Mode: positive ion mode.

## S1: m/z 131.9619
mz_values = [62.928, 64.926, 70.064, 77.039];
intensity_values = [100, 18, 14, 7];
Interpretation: Reads as inorganic or metal-containing ion. Retention time: 1335 s.

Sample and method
Sample origin: Pseudomonas aeruginosa
Mass spectrometer: timsTOF Pro
Preparation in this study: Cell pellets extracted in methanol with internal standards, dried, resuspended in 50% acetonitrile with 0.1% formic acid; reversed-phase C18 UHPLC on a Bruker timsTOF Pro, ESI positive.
Sample metadata: material: bacterial cell pellet; medium: LB medium; strain: isolate F2059; extract: methanol; time: grown to OD600 about 2; method: reversed-phase C18 LC-MS, ESI positive, timsTOF Pro
Project: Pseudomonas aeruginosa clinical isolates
